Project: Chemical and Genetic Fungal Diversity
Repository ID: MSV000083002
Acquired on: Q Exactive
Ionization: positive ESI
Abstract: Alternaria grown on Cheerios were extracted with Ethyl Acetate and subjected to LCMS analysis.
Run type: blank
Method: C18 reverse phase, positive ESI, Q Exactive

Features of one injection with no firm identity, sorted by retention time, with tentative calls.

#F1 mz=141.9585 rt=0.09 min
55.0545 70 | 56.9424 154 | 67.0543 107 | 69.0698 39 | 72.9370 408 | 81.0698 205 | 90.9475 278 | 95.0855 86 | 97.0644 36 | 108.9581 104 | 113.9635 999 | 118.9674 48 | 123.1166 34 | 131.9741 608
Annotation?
Reads as inorganic or metal-containing ion.

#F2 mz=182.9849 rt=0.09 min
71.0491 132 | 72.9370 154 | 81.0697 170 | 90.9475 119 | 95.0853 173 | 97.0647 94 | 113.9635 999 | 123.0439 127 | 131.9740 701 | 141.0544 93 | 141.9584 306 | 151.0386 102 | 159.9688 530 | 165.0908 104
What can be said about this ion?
Reads as iron adduct ion (FeC5H7N2O2+). A better scan would help confirm this.

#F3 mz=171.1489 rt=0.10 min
55.0545 455 "C4H7+" | 57.0701 156 "C4H9+" | 69.0698 641 "C5H9+" | 71.0855 109 "C5H11+" | 72.0443 345 "C3H6NO+ loss of C6H13N" | 81.0698 107 "C6H9+ loss of C3H10N2O" | 83.0854 447 "C6H11+ loss of C3H8N2O" | 89.0707 581 "C3H9N2O+ loss of C6H10" | 93.0698 83 "C7H9+ loss of C2H10N2O" | 97.0648 78 "C6H9O+ loss of C3H10N2" | 97.1010 431 "C7H13+ loss of C2H6N2O" | 107.0854 100 "C8H11+ loss of CH8N2O" | 135.1166 85 | 171.1490 999 "C9H19N2O+ precursor"
Annotation?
Ion C9H19N2O+, likely [M+H]+ of C9H18N2O; structure open. A better scan would help confirm this.
Possible structures for C9H18N2O [M+H]+ (probability): 3-Cyclohexyl-1,1-dimethylurea, CN(C)C(=O)NC1CCCCC1: 0.36 | not listed: 0.64

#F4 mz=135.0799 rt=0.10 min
67.0542 87 "C5H7+ loss of C4H4O" | 79.0541 840 "C6H7+ loss of C3H4O" | 88.0392 125 | 91.0540 167 "C7H7+ loss of C2H4O" | 93.0446 340 | 93.0697 543 "C7H9+ loss of C2H2O" | 94.0526 276 | 95.0492 100 "C6H7O+ loss of C3H4" | 105.0699 77 "C8H9+ loss of CH2O" | 107.0490 584 "C7H7O+ loss of C2H4" | 107.0853 999 "C8H11+ loss of CO" | 108.0886 66 | 117.0695 88 "C9H9+ loss of H2O" | 135.0798 873 "C9H11O+ precursor"
Annotation?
Ion formula C9H11O+; adduct and structure open. A better scan would help confirm this.

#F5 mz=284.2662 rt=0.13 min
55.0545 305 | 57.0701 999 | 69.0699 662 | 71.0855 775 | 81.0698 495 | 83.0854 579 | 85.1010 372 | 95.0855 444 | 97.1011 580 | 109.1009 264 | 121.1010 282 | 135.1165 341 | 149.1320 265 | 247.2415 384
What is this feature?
Fragments with one fitting formula: 83.0854 C6H11+, 81.0698 C6H9+, 71.0855 C5H11+, 69.0699 C5H9+, 57.0701 C4H9+, 55.0545 C4H7+. No confident formula. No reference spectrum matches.

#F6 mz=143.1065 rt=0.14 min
55.0545 710 "C4H7+ loss of C4H8O2" | 69.0699 847 "C5H9+ loss of C3H6O2" | 73.0284 696 "C3H5O2+ loss of C5H10" | 79.0542 279 "C6H7+ loss of C2H8O2" | 81.0699 312 "C6H9+ loss of C2H6O2" | 83.0491 483 "C5H7O+ loss of C3H8O" | 83.0854 606 "C6H11+ loss of C2H4O2" | 97.0649 318 "C6H9O+ loss of C2H6O" | 97.1010 458 "C7H13+ loss of CH2O2" | 102.0916 238 | 116.9718 862 | 117.9798 264 | 125.0959 283 "C8H13O+ loss of H2O" | 143.1065 999 "C8H15O2+ precursor"
What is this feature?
Ion formula C8H15O2+; adduct and structure open.

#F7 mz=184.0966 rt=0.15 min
69.0699 220 "C5H9+" | 81.0698 266 "C6H9+" | 95.0854 216 "C7H11+ loss of C2H3NO3" | 97.0647 266 "C6H9O+ loss of C3H5NO2" | 113.9637 214 | 114.9559 293 | 115.9639 196 | 116.9717 288 | 117.9795 477 | 125.0597 234 "C7H9O2+ loss of C2H5NO" | 132.9666 299 | 139.0751 319 "C8H11O2+ loss of CH3NO" | 161.9693 293 | 184.0965 999 "C9H14NO3+ precursor"
Best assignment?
Ion formula probably C9H14NO3+.

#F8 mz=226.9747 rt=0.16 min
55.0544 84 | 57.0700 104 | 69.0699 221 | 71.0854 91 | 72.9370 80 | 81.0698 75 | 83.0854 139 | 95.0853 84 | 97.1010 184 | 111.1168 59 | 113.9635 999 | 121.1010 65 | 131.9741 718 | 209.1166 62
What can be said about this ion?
Reads as iron adduct ion (FeC6H7N2O4+).
